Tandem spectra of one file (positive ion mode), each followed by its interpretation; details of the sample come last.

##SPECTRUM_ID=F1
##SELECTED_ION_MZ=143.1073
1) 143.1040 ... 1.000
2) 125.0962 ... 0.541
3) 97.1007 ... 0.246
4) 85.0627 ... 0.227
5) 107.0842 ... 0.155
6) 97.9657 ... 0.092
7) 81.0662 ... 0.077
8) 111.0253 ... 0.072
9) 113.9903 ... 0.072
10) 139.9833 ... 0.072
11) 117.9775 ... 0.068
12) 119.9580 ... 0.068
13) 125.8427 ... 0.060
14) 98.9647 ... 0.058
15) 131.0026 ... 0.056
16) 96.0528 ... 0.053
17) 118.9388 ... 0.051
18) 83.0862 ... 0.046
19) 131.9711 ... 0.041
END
Precursor loses H2O to 125.0962, CH2O2 to 97.1007. Small ions: 125.0962 C8H13O+, 97.1007 C7H13+, 83.0862 C6H11+. RT = 92 s

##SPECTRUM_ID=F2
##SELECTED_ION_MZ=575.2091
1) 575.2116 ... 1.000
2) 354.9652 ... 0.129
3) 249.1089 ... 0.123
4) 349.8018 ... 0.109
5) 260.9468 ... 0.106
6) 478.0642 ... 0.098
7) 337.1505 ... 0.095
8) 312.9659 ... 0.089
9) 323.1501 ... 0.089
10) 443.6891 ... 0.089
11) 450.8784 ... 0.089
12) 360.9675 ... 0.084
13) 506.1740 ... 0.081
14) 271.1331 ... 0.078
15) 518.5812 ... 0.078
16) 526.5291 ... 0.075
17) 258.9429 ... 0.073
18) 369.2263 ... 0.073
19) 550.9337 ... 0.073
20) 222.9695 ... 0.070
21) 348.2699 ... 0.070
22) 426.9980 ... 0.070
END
Tentative composition C27H36NaO12+. RT = 171 s

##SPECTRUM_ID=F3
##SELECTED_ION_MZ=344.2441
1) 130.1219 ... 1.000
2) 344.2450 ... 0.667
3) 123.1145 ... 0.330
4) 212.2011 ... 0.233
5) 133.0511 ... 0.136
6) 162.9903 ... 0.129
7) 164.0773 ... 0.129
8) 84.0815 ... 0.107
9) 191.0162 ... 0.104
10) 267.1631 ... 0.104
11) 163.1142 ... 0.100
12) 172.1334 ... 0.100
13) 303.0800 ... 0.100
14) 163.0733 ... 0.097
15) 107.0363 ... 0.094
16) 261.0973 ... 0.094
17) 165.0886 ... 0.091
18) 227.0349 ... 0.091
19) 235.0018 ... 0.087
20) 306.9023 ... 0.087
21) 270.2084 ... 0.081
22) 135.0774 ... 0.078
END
Precursor loses C5H8O4 to 212.2011. Small ions: 172.1334 C9H18NO2+, 84.0815 C5H10N+. RT = 178 s

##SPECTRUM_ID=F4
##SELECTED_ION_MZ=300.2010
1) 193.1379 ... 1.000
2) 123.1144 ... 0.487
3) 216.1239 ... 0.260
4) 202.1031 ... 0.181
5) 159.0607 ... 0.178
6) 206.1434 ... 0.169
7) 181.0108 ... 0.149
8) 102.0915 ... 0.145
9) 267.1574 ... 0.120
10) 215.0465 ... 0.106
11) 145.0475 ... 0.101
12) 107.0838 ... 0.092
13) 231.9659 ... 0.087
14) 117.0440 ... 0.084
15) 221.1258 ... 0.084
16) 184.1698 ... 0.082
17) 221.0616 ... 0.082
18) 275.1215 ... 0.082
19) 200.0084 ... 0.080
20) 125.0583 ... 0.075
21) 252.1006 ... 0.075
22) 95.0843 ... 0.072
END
Small ions: 102.0915 C5H12NO+. RT = 183 s

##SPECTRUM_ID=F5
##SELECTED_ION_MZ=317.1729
1) 107.0480 ... 1.000 <C7H7O+>
2) 187.1097 ... 0.298
3) 147.0798 ... 0.128 <C10H11O+>
4) 281.1604 ... 0.099
5) 143.1846 ... 0.089
6) 173.0943 ... 0.076
7) 99.0805 ... 0.075 <C6H11O+>
8) 121.0617 ... 0.070
9) 149.0683 ... 0.063
10) 181.0640 ... 0.063
11) 283.1584 ... 0.057
12) 105.0457 ... 0.055
13) 219.1364 ... 0.054 <C14H19O2+ (C5H6O2 lost)>
14) 146.0629 ... 0.052
15) 144.0669 ... 0.050
16) 121.0966 ... 0.049
17) 156.0878 ... 0.049
18) 282.1700 ... 0.049
19) 301.2238 ... 0.049
20) 157.0962 ... 0.046
21) 163.0556 ... 0.046
22) 277.1347 ... 0.046
END
Ion C19H25O4+, likely [M+H]+ of C19H24O4; structure open. A better scan would help confirm this. RT = 192 s

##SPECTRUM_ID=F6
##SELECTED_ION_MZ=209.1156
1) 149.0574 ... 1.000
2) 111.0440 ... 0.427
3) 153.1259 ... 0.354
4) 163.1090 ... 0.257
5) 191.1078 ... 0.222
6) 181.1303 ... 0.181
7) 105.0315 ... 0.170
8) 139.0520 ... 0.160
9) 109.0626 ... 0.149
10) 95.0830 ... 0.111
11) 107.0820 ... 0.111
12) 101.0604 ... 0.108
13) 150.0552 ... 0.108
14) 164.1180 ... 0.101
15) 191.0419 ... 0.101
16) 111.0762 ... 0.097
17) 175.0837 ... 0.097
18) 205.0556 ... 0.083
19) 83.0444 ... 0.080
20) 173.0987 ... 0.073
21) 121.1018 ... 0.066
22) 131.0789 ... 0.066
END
Tentative composition C12H17O3+. The call may need more than this one scan. Some main peaks are unassigned, so the spectrum may be mixed. RT = 202 s

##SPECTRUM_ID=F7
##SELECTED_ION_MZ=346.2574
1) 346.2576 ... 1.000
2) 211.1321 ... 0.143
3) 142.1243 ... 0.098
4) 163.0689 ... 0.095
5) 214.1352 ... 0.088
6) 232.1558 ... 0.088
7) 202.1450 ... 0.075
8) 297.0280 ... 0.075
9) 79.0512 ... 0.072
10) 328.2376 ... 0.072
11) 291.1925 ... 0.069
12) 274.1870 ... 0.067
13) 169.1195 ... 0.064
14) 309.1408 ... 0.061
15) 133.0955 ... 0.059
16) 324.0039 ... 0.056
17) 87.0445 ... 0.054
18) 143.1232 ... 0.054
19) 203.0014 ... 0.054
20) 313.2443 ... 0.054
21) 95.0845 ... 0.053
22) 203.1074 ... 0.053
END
Tentative composition C18H36NO5+. The call may need more than this one scan. RT = 216 s

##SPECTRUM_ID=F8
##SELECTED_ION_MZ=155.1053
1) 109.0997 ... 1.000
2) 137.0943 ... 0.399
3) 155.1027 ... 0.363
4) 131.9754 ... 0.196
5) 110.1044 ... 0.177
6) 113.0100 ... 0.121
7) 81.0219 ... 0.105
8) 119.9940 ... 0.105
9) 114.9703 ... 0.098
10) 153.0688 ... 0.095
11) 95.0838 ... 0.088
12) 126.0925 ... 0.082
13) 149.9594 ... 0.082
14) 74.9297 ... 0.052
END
Precursor loses H2O to 137.0943, CH2O2 to 109.0997. RT = 258 s

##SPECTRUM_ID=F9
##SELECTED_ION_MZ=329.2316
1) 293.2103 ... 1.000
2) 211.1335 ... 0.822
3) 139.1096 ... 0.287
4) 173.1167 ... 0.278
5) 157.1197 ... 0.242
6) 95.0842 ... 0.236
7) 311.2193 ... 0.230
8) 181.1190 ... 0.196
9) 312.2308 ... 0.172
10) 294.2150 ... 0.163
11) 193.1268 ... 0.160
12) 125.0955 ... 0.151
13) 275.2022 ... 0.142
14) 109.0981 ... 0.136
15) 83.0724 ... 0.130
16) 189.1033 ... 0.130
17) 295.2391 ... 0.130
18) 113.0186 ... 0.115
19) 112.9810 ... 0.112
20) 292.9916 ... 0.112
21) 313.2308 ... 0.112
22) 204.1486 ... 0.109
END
The ion is C18H33O5+. RT = 266 s

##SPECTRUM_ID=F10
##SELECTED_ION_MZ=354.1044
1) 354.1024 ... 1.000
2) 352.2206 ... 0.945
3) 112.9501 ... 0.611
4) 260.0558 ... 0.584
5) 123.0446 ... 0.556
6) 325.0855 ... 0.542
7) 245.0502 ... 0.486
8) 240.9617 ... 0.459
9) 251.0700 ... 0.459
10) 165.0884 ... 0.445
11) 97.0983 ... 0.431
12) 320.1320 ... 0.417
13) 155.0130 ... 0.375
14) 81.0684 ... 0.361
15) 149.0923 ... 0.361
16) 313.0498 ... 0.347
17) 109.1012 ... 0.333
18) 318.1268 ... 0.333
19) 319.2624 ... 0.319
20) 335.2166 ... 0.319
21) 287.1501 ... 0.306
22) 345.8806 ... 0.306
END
Precursor loses HCl to 318.1268. Small ions: 123.0446 C7H7O2+, 109.1012 C8H13+. RT = 277 s

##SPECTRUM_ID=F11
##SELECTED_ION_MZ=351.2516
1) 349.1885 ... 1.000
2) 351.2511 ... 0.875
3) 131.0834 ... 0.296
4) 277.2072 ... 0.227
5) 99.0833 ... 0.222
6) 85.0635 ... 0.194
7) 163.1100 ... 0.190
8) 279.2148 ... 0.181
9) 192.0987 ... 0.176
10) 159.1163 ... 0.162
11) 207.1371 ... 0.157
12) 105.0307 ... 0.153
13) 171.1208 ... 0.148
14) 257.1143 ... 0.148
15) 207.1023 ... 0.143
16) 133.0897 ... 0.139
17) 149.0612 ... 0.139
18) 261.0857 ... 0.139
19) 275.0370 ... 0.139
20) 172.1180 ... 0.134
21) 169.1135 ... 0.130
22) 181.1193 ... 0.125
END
Small ions: 159.1163 C12H15+. RT = 294 s

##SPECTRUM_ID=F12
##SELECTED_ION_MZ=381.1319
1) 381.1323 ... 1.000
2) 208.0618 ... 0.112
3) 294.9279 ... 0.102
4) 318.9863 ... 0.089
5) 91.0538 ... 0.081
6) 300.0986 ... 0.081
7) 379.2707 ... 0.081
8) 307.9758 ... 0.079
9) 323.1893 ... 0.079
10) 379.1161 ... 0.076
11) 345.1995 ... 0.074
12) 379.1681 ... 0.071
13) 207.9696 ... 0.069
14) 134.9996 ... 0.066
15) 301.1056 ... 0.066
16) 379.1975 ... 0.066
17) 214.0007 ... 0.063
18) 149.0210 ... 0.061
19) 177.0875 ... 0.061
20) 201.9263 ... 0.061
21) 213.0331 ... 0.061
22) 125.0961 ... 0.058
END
Tentative composition C20H22NaO6+. A better scan would help confirm this. RT = 315 s

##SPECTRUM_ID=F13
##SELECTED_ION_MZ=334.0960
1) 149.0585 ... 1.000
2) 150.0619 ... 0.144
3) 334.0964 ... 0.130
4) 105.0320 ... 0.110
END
Not annotated. RT = 323 s

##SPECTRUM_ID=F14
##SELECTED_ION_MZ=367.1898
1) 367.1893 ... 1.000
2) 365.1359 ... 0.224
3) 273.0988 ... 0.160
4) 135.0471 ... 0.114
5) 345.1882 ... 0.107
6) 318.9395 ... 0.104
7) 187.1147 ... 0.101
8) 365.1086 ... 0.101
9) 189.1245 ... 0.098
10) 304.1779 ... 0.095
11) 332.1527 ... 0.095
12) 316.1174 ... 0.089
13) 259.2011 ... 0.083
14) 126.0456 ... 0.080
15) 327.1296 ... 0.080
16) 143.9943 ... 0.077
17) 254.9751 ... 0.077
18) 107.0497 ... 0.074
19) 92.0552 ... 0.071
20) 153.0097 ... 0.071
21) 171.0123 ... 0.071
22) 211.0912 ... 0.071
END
Precursor loses H2O + NH3 to 332.1527. Small ions: 107.0497 C7H7O+. RT = 329 s

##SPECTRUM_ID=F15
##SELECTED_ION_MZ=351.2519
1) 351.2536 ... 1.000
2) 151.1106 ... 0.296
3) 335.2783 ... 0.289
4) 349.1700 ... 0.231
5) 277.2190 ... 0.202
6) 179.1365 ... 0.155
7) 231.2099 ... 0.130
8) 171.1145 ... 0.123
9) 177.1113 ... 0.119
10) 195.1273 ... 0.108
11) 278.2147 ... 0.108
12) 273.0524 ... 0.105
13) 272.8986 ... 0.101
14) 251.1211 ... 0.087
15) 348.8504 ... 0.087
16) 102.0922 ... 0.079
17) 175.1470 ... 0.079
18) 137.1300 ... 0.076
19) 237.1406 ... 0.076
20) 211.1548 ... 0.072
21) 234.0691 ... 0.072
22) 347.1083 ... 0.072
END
Tentative composition C21H35O4+. RT = 340 s

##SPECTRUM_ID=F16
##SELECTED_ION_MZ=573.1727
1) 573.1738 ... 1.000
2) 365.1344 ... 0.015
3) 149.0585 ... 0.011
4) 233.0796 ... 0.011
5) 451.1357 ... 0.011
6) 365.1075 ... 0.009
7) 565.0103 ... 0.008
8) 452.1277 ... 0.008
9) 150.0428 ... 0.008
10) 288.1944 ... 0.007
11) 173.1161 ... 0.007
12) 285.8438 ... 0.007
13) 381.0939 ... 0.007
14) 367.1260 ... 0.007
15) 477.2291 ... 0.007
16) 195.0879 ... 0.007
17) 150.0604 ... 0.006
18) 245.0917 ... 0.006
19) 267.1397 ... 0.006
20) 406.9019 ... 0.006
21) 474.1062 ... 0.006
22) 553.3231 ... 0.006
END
The ion is C30H30NaO10+. Another ion of the same compound would help confirm this. RT = 358 s

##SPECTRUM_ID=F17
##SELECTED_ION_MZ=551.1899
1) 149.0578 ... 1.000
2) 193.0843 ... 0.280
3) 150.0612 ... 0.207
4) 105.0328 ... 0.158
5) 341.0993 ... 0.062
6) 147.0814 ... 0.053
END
The ion is C30H31O10+. Another ion of the same compound would help confirm this. Some main peaks are unassigned, so the spectrum may be mixed. RT = 360 s

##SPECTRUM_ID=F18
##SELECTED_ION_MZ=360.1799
1) 163.0744 ... 1.000 <C10H11O2+>
2) 105.0327 ... 0.166 <C7H5O+>
3) 164.0778 ... 0.109
END
Tentatively Di(propylene glycol) dibenzoate, CC(COCC(C)OC(=O)c1ccccc1)OC(=O)c1ccccc1 (C20H22O5, [M+NH4]+). Likely class: Benzene and substituted derivatives. RT = 363 s.
Candidates for C20H22O5 [M+NH4]+, with the chance of each: Di(propylene glycol) dibenzoate, CC(COCC(C)OC(=O)c1ccccc1)OC(=O)c1ccccc1 (0.63); 2-(2-benzoyloxypropoxy)propyl benzoate, CC(COC(=O)c1ccccc1)OCC(C)OC(=O)c1ccccc1 (0.14); 2-(1-benzoyloxypropan-2-yloxy)propyl benzoate, CC(COC(=O)c1ccccc1)OC(C)COC(=O)c1ccccc1 (0.06); 3-(3-benzoyloxypropoxy)propyl benzoate, O=C(OCCCOCCCOC(=O)c1ccccc1)c1ccccc1 (0.04); something else (0.13)

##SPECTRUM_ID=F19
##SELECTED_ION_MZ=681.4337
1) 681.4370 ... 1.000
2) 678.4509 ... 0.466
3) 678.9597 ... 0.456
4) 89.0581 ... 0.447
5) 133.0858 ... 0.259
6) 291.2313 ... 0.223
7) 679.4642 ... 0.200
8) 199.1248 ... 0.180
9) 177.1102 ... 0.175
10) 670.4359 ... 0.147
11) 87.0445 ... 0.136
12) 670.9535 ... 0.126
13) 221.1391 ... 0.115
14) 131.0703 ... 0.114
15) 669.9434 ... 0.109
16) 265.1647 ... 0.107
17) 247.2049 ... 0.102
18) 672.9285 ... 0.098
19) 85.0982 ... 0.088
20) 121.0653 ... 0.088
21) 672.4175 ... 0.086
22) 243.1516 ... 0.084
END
Small ions: 131.0703 C6H11O3+, 121.0653 C8H9O+, 87.0445 C4H7O2+. RT = 374 s

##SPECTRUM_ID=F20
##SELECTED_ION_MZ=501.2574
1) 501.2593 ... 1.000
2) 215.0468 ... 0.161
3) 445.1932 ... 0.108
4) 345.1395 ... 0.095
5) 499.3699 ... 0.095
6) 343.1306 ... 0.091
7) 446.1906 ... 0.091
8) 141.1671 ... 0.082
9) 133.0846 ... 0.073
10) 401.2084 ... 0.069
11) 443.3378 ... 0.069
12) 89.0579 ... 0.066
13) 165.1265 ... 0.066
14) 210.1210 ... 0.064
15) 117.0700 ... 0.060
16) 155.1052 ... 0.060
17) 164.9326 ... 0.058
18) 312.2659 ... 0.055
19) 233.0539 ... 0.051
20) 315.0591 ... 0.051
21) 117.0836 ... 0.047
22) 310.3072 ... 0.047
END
Precursor loses C4H8 to 445.1932. Small ions: 117.0700 C9H9+. RT = 399 s

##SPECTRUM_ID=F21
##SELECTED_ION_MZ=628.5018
1) 325.2005 ... 1.000 <C18H29O5+>
2) 628.4994 ... 0.352 <C32H70NO10+ (precursor)>
3) 611.4662 ... 0.180
4) 89.0572 ... 0.102
5) 326.1987 ... 0.099
6) 239.1528 ... 0.094
7) 461.1459 ... 0.075
8) 133.0863 ... 0.070 <C6H13O3+>
9) 626.3992 ... 0.067
10) 295.2192 ... 0.061
11) 103.0383 ... 0.056 <C4H7O3+>
12) 85.1006 ... 0.051 <C6H13+>
13) 227.1469 ... 0.051
14) 625.8450 ... 0.050
15) 109.1008 ... 0.048 <C8H13+>
16) 177.1143 ... 0.044
17) 625.0447 ... 0.044
18) 626.4335 ... 0.044
19) 113.1285 ... 0.041
20) 149.0632 ... 0.041
21) 411.3328 ... 0.041
22) 612.4550 ... 0.041
END
Ion C32H70NO10+, likely [M+NH4]+ of C32H66O10; structure open. A better scan would help confirm this. RT = 405 s.
Candidates for C32H66O10 [M+NH4]+, with the chance of each: CCCCCCCCCCCCCCOCCOCCOCCOCCOCCOCCOCCOCCOCCO (0.30); something else (0.70)

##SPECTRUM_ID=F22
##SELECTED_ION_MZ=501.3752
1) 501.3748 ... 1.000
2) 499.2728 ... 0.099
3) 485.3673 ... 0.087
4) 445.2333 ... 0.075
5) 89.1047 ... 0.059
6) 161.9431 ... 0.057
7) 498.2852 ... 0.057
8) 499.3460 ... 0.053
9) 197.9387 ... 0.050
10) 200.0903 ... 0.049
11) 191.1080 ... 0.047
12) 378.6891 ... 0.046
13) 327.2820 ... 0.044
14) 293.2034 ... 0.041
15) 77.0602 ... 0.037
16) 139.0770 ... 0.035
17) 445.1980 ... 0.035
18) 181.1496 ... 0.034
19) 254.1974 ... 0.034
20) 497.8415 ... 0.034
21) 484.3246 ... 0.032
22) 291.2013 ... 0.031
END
Tentative composition C26H54NaO7+. Another ion of the same compound would help confirm this. RT = 406 s

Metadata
Organism or sample type: Homo sapiens
Mass spectrometer: maXis
Preparation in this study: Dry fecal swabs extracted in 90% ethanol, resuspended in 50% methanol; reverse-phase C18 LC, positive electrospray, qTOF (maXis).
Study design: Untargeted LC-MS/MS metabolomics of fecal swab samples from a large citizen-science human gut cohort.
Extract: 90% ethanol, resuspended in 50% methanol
Material: feces
Data set: AmericanGut3K dataset
